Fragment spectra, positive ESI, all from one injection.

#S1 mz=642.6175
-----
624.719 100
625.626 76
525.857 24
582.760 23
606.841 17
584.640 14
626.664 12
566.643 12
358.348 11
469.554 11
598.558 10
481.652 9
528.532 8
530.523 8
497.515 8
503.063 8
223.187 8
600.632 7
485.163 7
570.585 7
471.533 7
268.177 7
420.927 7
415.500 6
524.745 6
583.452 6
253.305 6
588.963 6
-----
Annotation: Ion formula probably C43H80NO2+. It comes off at 4410 s.

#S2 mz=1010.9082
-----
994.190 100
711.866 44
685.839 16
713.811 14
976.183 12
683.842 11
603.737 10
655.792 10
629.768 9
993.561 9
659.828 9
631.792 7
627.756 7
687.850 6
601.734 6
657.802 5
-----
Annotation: Ion formula probably C65H120NO6+. Some main peaks are unassigned, so the spectrum may be mixed. It comes off at 4375 s.

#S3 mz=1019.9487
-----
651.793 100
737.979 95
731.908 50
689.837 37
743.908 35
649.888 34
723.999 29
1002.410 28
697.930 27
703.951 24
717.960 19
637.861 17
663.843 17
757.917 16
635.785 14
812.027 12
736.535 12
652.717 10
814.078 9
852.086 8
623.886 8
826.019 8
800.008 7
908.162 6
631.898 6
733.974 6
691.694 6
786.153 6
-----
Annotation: Ion formula probably C72H123O2+. A better scan would help confirm this. Some main peaks are unassigned, so the spectrum may be mixed. It comes off at 4403 s.

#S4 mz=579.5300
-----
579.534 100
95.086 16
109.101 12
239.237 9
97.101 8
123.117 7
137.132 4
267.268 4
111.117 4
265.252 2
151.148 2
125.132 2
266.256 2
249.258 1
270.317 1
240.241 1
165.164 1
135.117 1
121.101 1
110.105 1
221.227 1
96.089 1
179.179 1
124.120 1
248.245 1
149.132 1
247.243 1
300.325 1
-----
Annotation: Ion formula probably C37H71O4+. It comes off at 4382 s.
Peak formulas, by exact mass: m/z 579.534 C37H71O4+ precursor; m/z 267.268 C18H35O+; m/z 265.252 C18H33O+; m/z 249.258 C18H33+; m/z 239.237 C16H31O+; m/z 221.227 C16H29+; m/z 179.179 C13H23+; m/z 165.164 C12H21+; m/z 151.148 C11H19+; m/z 149.132 C11H17+; m/z 137.132 C10H17+; m/z 135.117 C10H15+; m/z 125.132 C9H17+; m/z 123.117 C9H15+; m/z 121.101 C9H13+; m/z 111.117 C8H15+; m/z 109.101 C8H13+; m/z 97.101 C7H13+; m/z 95.086 C7H11+

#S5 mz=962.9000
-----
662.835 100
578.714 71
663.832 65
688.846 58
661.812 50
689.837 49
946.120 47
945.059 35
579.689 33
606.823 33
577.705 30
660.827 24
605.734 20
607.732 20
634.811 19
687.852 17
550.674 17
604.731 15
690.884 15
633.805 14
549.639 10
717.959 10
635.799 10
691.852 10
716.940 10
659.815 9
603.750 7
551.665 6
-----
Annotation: Ion formula probably C61H118NO6+. The selected precursor is its M+2 isotope peak. It comes off at 4401 s.

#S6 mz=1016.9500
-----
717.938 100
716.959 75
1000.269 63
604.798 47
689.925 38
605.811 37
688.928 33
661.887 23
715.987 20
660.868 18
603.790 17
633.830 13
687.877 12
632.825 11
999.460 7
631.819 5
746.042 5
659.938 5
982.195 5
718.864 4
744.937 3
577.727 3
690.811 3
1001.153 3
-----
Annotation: Ion formula probably C65H124NO6+. The selected precursor is its M+2 isotope peak. It comes off at 4429 s.

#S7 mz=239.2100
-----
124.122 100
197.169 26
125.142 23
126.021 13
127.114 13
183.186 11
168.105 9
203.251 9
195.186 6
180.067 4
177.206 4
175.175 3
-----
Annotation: The ion is C14H27N2O+. A better scan would help confirm this. Some main peaks are unassigned, so the spectrum may be mixed. It comes off at 4426 s.

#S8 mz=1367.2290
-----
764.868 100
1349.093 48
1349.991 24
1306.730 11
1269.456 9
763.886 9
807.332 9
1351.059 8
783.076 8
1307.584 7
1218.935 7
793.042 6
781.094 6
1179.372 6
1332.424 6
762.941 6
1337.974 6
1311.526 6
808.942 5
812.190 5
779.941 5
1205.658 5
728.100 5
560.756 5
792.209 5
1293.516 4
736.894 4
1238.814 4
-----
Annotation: Ion formula probably C94H160NO4+. This ion alone may not settle the call. Some main peaks are unassigned, so the spectrum may be mixed. It comes off at 4379 s.

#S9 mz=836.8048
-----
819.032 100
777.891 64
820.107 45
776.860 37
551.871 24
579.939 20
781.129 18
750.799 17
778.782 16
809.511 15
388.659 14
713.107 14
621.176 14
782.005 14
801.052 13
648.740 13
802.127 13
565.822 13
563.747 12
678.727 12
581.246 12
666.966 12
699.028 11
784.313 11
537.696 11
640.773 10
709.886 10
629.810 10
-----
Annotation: Ion formula probably C53H106NO5+. A better scan would help confirm this. It comes off at 4385 s.

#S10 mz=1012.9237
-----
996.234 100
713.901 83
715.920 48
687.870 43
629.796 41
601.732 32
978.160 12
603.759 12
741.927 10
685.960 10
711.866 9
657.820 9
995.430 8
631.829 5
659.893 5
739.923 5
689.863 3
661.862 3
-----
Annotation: Ion formula probably C65H122NO6+. It comes off at 4407 s.

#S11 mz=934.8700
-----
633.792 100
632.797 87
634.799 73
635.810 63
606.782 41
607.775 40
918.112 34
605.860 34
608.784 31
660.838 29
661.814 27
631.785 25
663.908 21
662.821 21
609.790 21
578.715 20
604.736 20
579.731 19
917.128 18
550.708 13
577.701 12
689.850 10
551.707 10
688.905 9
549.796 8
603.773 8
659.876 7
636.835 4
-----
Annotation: Ion formula probably C59H114NO6+. The selected precursor is its M+2 isotope peak. It comes off at 4374 s.

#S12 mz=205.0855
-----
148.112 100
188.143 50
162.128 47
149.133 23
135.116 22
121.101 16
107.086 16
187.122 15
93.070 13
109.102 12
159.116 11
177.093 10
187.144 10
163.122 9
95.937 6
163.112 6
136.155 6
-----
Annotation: The ion is C12H13O3+. A better scan would help confirm this. It comes off at 4386 s.

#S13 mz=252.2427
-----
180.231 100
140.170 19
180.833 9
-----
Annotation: The ion is C15H30N3+. A better scan would help confirm this. Some main peaks are unassigned, so the spectrum may be mixed. It comes off at 4372 s.

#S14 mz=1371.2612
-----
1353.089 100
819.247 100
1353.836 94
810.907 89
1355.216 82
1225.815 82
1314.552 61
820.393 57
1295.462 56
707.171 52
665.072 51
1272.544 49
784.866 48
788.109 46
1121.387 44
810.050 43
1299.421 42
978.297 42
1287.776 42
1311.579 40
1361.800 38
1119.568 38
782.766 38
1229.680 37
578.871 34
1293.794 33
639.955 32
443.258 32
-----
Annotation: Ion formula probably C94H164NO4+. This ion alone may not settle the call. Some main peaks are unassigned, so the spectrum may be mixed. It comes off at 4416 s.

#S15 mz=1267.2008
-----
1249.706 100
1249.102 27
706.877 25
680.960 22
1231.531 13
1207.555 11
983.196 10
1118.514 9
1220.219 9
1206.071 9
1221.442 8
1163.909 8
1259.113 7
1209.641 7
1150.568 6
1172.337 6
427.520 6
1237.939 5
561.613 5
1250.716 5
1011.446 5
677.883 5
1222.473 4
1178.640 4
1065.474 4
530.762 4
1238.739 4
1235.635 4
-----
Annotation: Ion formula probably C86H156NO4+. This ion alone may not settle the call. Some main peaks are unassigned, so the spectrum may be mixed. It comes off at 4414 s.

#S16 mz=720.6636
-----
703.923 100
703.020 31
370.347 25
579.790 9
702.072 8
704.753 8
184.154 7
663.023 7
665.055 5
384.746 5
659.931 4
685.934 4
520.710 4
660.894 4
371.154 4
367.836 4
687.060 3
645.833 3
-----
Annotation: Ion formula probably C49H86NO2+. A better scan would help confirm this. It comes off at 4416 s.

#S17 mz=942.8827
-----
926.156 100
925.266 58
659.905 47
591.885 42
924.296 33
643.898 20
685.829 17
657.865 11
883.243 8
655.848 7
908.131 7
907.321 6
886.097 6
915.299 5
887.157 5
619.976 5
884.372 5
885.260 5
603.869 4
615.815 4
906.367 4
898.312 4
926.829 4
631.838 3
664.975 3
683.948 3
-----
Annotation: Ion formula probably C61H116NO5+. A better scan would help confirm this. Some main peaks are unassigned, so the spectrum may be mixed. It comes off at 4410 s.

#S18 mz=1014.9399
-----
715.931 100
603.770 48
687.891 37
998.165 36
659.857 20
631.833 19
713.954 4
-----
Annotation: Ion formula probably C65H124NO6+. Some main peaks are unassigned, so the spectrum may be mixed. It comes off at 4425 s.

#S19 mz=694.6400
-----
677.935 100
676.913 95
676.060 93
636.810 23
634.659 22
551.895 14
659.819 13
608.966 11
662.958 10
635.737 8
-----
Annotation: Reads as inorganic or metal-containing ion. Estimated probability 0.65. It comes off at 4379 s.

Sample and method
Sample origin: Homo sapiens
MS platform: LTQ Orbitrap Velos
Time: 48 h
Method: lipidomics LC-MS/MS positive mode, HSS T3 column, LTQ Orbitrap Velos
Treatment: icMERS-CoV infection
Material: primary human airway epithelial cells
Study: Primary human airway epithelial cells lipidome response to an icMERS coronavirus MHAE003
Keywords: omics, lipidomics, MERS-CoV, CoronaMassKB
